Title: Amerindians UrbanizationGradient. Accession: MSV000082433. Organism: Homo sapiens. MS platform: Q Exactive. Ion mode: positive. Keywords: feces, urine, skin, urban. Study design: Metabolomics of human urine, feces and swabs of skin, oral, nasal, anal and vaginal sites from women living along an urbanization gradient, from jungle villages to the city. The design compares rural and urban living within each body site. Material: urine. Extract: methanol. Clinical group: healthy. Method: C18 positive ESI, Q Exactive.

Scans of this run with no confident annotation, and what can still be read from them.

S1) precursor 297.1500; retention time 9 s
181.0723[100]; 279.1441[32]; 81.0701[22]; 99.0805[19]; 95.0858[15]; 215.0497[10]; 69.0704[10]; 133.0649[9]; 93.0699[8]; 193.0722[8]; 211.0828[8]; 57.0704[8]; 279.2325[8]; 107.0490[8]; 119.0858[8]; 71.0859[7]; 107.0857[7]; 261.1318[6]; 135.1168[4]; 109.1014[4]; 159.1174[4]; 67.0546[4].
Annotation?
Small ions: 119.0858 C9H11+, 107.0857 C8H11+, 95.0858 C7H11+, 93.0699 C7H9+, 81.0701 C6H9+, 71.0859 C5H11+, 69.0704 C5H9+, 57.0704 C4H9+. No formula scored well. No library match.

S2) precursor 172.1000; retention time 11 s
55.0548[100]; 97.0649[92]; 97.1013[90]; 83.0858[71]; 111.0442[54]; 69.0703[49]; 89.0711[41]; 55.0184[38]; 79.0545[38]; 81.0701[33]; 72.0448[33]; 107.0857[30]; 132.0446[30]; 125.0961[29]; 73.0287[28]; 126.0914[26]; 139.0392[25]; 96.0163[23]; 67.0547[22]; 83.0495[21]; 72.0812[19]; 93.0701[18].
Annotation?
Small ions: 97.1013 C7H13+. No formula scored well. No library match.

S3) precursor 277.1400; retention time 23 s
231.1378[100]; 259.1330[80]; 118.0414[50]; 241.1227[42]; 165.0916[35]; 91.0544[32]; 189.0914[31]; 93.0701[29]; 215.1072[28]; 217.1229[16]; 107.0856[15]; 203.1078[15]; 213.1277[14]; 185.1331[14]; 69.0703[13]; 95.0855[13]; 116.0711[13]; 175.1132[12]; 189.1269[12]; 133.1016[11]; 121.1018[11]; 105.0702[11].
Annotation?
Small ions: 133.1016 C10H13+, 121.1018 C9H13+, 116.0711 C5H10NO2+, 107.0856 C8H11+, 105.0702 C8H9+, 95.0855 C7H11+, 93.0701 C7H9+, 91.0544 C7H7+, 69.0703 C5H9+. No formula scored well. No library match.

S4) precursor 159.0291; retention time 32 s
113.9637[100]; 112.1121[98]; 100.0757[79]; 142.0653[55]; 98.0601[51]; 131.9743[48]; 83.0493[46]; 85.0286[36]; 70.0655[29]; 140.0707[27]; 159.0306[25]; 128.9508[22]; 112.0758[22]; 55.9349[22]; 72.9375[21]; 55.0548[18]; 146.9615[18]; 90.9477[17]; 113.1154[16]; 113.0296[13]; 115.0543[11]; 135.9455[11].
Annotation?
Mass differences fit C2H2O3 to 85.0286. Small ions: 85.0286 C4H5O2+, 55.0548 C4H7+. No formula scored well. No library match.

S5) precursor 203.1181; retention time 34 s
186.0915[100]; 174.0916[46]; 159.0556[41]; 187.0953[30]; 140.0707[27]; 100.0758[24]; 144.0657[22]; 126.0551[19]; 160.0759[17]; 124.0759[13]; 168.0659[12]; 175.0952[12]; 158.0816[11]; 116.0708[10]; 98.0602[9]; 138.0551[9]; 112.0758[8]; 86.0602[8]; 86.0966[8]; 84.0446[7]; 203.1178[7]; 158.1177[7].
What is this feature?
Likely formula C12H14N2O ([M+H]+, ion C12H15N2O+). A better scan would help confirm this.
Peaks: 203.1178 C12H15N2O+ precursor; 186.0915 C12H12NO+ loss of NH3; 174.0916 C11H12NO+ loss of CH3N; 160.0759 C10H10NO+ loss of C2H5N; 159.0556 C9H7N2O+ loss of C3H8; 124.0759 C7H10NO+ loss of C5H5N; 112.0758 C6H10NO+ loss of C6H5N; 100.0758 C5H10NO+ loss of C7H5N; 98.0602 C5H8NO+ loss of C7H7N; 86.0602 C4H8NO+ loss of C8H7N; 84.0446 C4H6NO+ loss of C8H9N

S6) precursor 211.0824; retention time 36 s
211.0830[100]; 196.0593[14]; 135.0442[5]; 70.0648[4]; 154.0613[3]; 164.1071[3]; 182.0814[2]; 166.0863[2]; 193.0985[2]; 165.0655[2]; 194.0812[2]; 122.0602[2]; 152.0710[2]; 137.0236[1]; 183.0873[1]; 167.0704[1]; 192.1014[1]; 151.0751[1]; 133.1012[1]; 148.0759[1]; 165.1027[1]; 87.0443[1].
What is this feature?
Best ion formula, uncertain: C8H11N4O3+.
Peaks: 211.0830 C8H11N4O3+ precursor; 196.0593 C7H8N4O3+•; 194.0812 C8H10N4O2+•; 183.0873 C7H11N4O2+ loss of CO; 182.0814 C7H10N4O2+•; 166.0863 C7H10N4O+•; 154.0613 C6H8N3O2+ loss of C2H3NO; 122.0602 C7H8NO+ loss of CH3N3O2; 87.0443 C4H7O2+ loss of C4H4N4O; 70.0648 C4H8N+ loss of C4H3N3O3

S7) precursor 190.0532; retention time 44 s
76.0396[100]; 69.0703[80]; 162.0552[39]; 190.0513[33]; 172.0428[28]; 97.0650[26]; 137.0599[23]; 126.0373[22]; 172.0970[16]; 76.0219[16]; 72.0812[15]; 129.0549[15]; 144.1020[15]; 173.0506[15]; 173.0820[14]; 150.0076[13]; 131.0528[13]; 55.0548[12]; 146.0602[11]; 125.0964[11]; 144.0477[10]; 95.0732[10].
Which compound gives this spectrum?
Best ion formula, uncertain: C7H12NO3S+.
Peaks: 172.0428 C7H10NO2S+ loss of H2O; 144.0477 C6H10NOS+ loss of CH2O2; 131.0528 C6H11OS+ loss of CHNO2; 129.0549 C6H9O3+ loss of CH3NS; 126.0373 C6H8NS+ loss of CH2O2 + H2O; 97.0650 C6H9O+ loss of CH3NO2S; 76.0396 C2H6NO2+ loss of C5H6OS; 76.0219 C2H6NS+ loss of C5H6O3; 72.0812 C4H10N+ loss of C3H2O3S; 69.0703 C5H9+ loss of C2H3NO3S; 55.0548 C4H7+ loss of C3H5NO3S

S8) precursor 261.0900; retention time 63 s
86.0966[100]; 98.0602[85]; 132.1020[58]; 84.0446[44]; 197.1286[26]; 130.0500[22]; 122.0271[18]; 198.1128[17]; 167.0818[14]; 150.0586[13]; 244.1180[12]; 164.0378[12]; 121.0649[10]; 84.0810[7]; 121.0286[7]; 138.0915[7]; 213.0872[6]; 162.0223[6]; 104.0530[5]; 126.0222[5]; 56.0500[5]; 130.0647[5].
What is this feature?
Likely formula C10H16N2O4S ([M+H]+, ion C10H17N2O4S+).
Peaks: 213.0872 C9H13N2O4+ loss of CH4S; 198.1128 C10H16NO3+ loss of HNOS; 197.1286 C10H17N2O2+ loss of O2S; 167.0818 C8H11N2O2+ loss of C2H6O2S; 164.0378 C5H10NO3S+ loss of C5H7NO; 162.0223 C5H8NO3S+ loss of C5H9NO; 150.0586 C5H12NO2S+ loss of C5H5NO2; 138.0915 C8H12NO+ loss of C2H5NO3S; 132.1020 C6H14NO2+ loss of C4H3NO2S; 130.0647 C9H8N+ loss of CH9NO4S; 130.0500 C5H8NO3+ loss of C5H9NOS; 126.0222 C2H8NO3S+ loss of C8H9NO; 122.0271 C3H8NO2S+ loss of C7H9NO2; 121.0649 C8H9O+ loss of C2H8N2O3S; 121.0286 C7H5O2+ loss of C3H12N2O2S; 104.0530 C4H10NS+ loss of C6H7NO4; 98.0602 C5H8NO+ loss of C5H9NO3S; 86.0966 C5H12N+ loss of C5H5NO4S; 84.0810 C5H10N+ loss of C5H7NO4S; 84.0446 C4H6NO+ loss of C6H11NO3S; 56.0500 C3H6N+

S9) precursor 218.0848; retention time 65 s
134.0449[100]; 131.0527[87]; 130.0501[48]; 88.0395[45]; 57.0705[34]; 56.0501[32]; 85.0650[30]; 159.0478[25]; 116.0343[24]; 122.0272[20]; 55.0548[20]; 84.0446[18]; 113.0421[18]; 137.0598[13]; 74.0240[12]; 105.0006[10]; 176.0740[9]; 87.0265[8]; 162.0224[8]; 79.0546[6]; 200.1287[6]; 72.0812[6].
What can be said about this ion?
Best ion formula, uncertain: C9H16NO3S+.
Peaks: 176.0740 C7H14NO2S+ loss of C2H2O; 162.0224 C5H8NO3S+ loss of C4H8; 159.0478 C7H11O2S+ loss of C2H5NO; 137.0598 C8H9O2+ loss of CH7NOS; 131.0527 C6H11OS+ loss of C3H5NO2; 130.0501 C5H8NO3+ loss of C4H8S; 122.0272 C3H8NO2S+ loss of C6H8O; 116.0343 C4H6NO3+ loss of C5H10S; 113.0421 C6H9S+ loss of C3H7NO3; 105.0006 C3H5O2S+ loss of C6H11NO; 88.0395 C3H6NO2+ loss of C6H10OS; 87.0265 C4H7S+ loss of C5H9NO3; 85.0650 C5H9O+ loss of C4H7NO2S; 84.0446 C4H6NO+ loss of C5H10O2S; 79.0546 C6H7+ loss of C3H9NO3S; 74.0240 C2H4NO2+ loss of C7H12OS; 72.0812 C4H10N+ loss of C5H6O3S; 57.0705 C4H9+ loss of C5H7NO3S; 56.0501 C3H6N+ loss of C6H10O3S; 55.0548 C4H7+ loss of C5H9NO3S

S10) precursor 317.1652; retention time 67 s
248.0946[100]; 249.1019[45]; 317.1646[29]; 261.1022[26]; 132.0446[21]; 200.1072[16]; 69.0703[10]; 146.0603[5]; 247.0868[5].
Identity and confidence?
Best ion formula, uncertain: C21H21N2O+.
Peaks: 317.1646 C21H21N2O+ precursor; 261.1022 C17H13N2O+ loss of C4H8; 249.1019 C16H13N2O+ loss of C5H8; 248.0946 C16H12N2O+•; 247.0868 C16H11N2O+ loss of C5H10; 200.1072 C13H14NO+ loss of C8H7N; 146.0603 C9H8NO+ loss of C12H13N; 132.0446 C8H6NO+ loss of C13H15N; 69.0703 C5H9+

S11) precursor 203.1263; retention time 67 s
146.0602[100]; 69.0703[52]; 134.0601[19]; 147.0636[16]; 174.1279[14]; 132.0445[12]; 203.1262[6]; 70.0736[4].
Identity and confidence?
Likely formula C13H15NO ([M+H]+, ion C13H16NO+). The selected precursor is its M+1 isotope peak.

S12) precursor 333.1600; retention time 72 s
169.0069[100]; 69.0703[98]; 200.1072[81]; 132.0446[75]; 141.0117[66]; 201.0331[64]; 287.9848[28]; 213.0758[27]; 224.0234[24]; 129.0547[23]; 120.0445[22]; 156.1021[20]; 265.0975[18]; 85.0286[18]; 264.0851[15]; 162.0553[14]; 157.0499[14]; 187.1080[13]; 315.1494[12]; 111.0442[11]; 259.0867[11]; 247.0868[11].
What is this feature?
Mass differences fit H2O to 315.1494, C5H8 to 265.0975. Small ions: 85.0286 C4H5O2+, 69.0703 C5H9+. Tentative formulas, best first: C13H25N4O4S+ 0.16. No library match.

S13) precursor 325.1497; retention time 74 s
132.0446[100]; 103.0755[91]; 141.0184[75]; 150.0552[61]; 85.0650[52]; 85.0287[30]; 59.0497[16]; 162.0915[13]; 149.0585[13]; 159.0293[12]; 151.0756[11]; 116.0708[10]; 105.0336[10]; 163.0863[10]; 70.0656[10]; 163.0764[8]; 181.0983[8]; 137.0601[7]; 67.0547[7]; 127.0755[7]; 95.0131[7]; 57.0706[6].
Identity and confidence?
Likely formula C13H24O9 ([M+H]+, ion C13H25O9+).
Peaks: 163.0764 C10H11O2+ loss of C3H14O7; 159.0293 C6H7O5+ loss of C7H18O4; 151.0756 C9H11O2+ loss of C4H14O7; 141.0184 C6H5O4+ loss of C7H20O5; 137.0601 C8H9O2+ loss of C5H16O7; 127.0755 C7H11O2+ loss of C6H14O7; 105.0336 C7H5O+; 103.0755 C5H11O2+; 95.0131 C5H3O2+; 85.0650 C5H9O+; 85.0287 C4H5O2+; 67.0547 C5H7+; 59.0497 C3H7O+; 57.0706 C4H9+

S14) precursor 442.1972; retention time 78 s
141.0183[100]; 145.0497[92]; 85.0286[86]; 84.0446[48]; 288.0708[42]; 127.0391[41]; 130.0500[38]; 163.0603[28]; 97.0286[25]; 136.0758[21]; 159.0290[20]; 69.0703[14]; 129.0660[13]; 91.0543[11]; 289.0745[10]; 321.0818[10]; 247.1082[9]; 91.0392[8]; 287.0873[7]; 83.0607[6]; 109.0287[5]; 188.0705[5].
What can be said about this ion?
Small ions: 130.0500 C5H8NO3+, 91.0543 C7H7+, 91.0392 C3H7O3+, 85.0286 C4H5O2+, 84.0446 C4H6NO+, 83.0607 C4H7N2+, 69.0703 C5H9+. No formula scored well. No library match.

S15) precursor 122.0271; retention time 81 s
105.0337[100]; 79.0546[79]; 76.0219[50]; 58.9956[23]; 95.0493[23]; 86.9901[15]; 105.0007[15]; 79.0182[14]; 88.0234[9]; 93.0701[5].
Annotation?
Composition C3H8NO2S+; not identified further. Some main peaks are unassigned, so the spectrum may be mixed.

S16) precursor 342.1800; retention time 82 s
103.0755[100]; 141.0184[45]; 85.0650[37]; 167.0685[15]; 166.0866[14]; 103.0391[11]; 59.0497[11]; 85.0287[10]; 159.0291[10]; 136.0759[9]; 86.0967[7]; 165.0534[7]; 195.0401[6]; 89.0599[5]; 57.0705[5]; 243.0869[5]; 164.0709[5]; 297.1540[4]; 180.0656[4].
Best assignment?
Small ions: 103.0391 C4H7O3+, 89.0599 C4H9O2+, 86.0967 C5H12N+, 85.0287 C4H5O2+, 59.0497 C3H7O+, 57.0705 C4H9+. No formula scored well. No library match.

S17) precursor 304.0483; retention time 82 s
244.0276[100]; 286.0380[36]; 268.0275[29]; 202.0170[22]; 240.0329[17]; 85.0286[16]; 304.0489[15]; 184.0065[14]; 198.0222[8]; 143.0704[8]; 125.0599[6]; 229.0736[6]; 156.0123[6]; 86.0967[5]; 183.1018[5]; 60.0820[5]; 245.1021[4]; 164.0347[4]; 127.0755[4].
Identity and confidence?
Likely formula C11H13NO7S ([M+H]+, ion C11H14NO7S+).
Peaks: 304.0489 C11H14NO7S+ precursor; 286.0380 C11H12NO6S+ loss of H2O; 268.0275 C11H10NO5S+ loss of 2 H2O; 244.0276 C9H10NO5S+ loss of C2H4O2; 240.0329 C10H10NO4S+ loss of CH2O2 + H2O; 202.0170 C7H8NO4S+ loss of C4H6O3; 198.0222 C8H8NO3S+ loss of C3H6O4; 184.0065 C7H6NO3S+ loss of C4H8O4; 164.0347 C8H6NO3+ loss of C3H8O4S; 156.0123 C6H6NO2S+ loss of C5H8O5; 143.0704 C7H11O3+ loss of C4H3NO4S; 127.0755 C7H11O2+ loss of C4H3NO5S; 125.0599 C7H9O2+ loss of C4H5NO5S; 85.0286 C4H5O2+; 60.0820 C3H10N+

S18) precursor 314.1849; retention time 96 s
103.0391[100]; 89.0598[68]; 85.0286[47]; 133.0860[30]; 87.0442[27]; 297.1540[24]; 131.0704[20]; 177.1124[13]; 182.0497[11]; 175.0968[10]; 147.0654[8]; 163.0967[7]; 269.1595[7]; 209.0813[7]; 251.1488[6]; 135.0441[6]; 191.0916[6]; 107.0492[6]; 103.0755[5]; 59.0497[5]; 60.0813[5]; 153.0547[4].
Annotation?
Small ions: 103.0391 C4H7O3+, 89.0598 C4H9O2+, 87.0442 C4H7O2+, 85.0286 C4H5O2+. No formula scored well. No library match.

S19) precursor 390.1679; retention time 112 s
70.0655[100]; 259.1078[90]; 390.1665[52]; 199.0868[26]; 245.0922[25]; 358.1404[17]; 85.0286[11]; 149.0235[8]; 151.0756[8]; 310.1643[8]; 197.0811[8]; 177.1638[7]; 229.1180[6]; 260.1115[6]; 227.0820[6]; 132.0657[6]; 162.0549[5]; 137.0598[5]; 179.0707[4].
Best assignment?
Mass differences fit CH4O to 358.1404. Small ions: 132.0657 C5H10NO3+, 85.0286 C4H5O2+, 70.0655 C4H8N+. No formula scored well. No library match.

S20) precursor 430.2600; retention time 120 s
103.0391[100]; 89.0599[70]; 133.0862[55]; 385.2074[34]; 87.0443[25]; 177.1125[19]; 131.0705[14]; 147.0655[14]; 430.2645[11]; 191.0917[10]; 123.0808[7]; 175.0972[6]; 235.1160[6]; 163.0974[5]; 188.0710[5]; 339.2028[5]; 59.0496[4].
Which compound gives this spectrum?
Reads as magnesium adduct ion (MgC16H39N4O6Na+).

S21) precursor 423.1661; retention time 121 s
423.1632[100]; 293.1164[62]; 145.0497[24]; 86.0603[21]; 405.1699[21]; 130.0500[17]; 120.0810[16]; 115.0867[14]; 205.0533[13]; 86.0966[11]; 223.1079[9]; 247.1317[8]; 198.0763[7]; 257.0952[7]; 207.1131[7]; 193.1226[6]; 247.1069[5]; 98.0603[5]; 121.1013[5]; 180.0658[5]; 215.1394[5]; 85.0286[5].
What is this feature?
Small ions: 130.0500 C5H8NO3+, 121.1013 C9H13+, 120.0810 C8H10N+, 115.0867 C5H11N2O+, 86.0966 C5H12N+, 86.0603 C4H8NO+, 85.0286 C4H5O2+. Tentative formulas, best first: C22H23N4O5+ 0.12. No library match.

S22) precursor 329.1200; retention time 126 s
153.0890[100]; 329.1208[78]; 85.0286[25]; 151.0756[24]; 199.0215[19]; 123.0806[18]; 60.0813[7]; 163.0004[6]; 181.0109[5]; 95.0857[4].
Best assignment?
Best ion formula, uncertain: C13H22NaO8+.
Peaks: 329.1208 C13H22NaO8+ precursor; 199.0215 C6H8NaO6+ loss of C7H14O2; 181.0109 C6H6NaO5+ loss of C7H16O3; 153.0890 C7H14NaO2+ loss of C6H8O6; 151.0756 C9H11O2+ loss of C4H11NaO6; 123.0806 C8H11O+; 95.0857 C7H11+; 85.0286 C4H5O2+
